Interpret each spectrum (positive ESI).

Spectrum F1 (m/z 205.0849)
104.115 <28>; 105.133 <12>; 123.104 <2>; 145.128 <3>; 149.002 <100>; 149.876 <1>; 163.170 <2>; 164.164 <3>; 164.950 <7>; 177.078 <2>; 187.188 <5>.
Ion formula probably C12H13O3+. A better scan would help confirm this. Some main peaks are unassigned, so the spectrum may be mixed. Retention 1777 s.

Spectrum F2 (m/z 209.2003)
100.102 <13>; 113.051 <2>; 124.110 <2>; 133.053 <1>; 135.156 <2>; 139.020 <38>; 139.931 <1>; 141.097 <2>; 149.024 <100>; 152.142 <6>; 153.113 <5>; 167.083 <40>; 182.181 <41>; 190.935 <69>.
Ion formula probably C13H25N2+. A better scan would help confirm this. Some main peaks are unassigned, so the spectrum may be mixed. Retention 1779 s.

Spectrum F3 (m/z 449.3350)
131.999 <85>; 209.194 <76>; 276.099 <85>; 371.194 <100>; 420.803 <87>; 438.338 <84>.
Ion formula probably C26H45N2O4+. A better scan would help confirm this. Retention 1780 s.

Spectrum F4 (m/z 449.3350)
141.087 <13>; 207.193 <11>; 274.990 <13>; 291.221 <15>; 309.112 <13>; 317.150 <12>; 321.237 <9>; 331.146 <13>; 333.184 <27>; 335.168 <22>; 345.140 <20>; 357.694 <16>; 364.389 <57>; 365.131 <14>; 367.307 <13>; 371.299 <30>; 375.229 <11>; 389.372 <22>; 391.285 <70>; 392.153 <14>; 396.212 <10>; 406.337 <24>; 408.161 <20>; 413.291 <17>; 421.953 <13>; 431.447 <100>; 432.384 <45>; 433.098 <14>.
Ion formula probably C26H45N2O4+. A better scan would help confirm this. Some main peaks are unassigned, so the spectrum may be mixed. Retention 1781 s.

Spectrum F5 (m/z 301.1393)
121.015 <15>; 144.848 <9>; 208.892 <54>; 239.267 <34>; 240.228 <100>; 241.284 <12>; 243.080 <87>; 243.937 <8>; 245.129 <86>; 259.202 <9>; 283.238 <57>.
Ion formula probably C16H22NaO4+. A better scan would help confirm this. Retention 1782 s.

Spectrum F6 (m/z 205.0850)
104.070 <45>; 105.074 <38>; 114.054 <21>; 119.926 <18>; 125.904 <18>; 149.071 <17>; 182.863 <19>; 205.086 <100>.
The ion is C12H13O3+. A better scan would help confirm this. Retention 1787 s.

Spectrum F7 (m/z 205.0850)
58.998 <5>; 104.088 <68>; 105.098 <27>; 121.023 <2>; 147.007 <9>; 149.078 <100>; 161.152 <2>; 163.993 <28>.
Ion formula probably C12H13O3+. A better scan would help confirm this. Some main peaks are unassigned, so the spectrum may be mixed. Retention 1788 s.

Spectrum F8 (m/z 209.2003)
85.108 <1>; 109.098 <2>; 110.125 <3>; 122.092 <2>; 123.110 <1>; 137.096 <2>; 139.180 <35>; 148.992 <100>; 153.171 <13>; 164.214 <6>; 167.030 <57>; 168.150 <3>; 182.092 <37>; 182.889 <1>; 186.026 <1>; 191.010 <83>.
The ion is C13H25N2+. A better scan would help confirm this. Some main peaks are unassigned, so the spectrum may be mixed. Retention 1789 s.

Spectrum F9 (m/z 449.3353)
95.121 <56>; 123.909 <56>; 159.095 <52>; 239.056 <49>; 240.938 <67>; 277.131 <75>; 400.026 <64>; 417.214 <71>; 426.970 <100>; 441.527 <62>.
Ion formula probably C26H45N2O4+. A better scan would help confirm this. Retention 1789 s.

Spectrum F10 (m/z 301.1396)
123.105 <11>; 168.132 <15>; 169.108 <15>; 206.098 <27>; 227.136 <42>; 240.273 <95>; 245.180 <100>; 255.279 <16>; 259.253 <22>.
Ion formula probably C16H22NaO4+. A better scan would help confirm this. Retention 1792 s.

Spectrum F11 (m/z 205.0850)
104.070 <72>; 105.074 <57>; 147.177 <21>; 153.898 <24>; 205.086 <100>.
Ion formula probably C12H13O3+. A better scan would help confirm this. Retention 1797 s.

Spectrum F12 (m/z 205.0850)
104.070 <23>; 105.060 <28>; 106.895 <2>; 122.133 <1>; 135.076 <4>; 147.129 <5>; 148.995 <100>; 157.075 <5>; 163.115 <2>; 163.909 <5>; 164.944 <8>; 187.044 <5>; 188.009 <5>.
Ion formula probably C12H13O3+. A better scan would help confirm this. Some main peaks are unassigned, so the spectrum may be mixed. Retention 1798 s.

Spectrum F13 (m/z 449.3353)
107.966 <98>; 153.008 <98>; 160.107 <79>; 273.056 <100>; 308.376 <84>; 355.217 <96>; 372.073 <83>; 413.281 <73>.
Ion formula probably C26H45N2O4+. A better scan would help confirm this. Retention 1799 s.

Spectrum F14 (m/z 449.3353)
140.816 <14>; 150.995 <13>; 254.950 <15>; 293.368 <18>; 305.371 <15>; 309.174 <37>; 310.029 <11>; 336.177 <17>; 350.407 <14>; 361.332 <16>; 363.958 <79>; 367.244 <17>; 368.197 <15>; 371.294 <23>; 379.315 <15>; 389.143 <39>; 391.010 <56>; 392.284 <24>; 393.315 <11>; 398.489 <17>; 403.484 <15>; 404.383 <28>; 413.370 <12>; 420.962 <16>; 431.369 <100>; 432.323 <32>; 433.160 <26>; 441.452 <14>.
Ion formula probably C26H45N2O4+. A better scan would help confirm this. Some main peaks are unassigned, so the spectrum may be mixed. Retention 1800 s.

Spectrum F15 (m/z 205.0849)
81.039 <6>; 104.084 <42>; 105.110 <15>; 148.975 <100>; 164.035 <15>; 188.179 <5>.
Ion formula probably C12H13O3+. A better scan would help confirm this. Some main peaks are unassigned, so the spectrum may be mixed. Retention 1806 s.

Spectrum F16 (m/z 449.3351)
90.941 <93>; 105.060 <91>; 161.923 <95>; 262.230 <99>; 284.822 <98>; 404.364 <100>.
Ion formula probably C26H45N2O4+. A better scan would help confirm this. Retention 1809 s.

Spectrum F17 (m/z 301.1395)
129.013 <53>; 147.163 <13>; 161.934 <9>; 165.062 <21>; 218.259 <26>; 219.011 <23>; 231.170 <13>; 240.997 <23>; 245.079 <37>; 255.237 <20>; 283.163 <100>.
Ion formula probably C16H22NaO4+. A better scan would help confirm this. Retention 1812 s.

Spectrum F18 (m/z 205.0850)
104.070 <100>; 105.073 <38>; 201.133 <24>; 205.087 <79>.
Ion formula probably C12H13O3+. A better scan would help confirm this. Retention 1815 s.

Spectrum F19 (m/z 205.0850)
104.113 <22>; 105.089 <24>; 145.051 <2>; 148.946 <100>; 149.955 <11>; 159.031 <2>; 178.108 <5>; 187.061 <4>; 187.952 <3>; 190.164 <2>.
Ion formula probably C12H13O3+. A better scan would help confirm this. Some main peaks are unassigned, so the spectrum may be mixed. Retention 1816 s.

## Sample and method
Instrument: LTQ Velos ETD
This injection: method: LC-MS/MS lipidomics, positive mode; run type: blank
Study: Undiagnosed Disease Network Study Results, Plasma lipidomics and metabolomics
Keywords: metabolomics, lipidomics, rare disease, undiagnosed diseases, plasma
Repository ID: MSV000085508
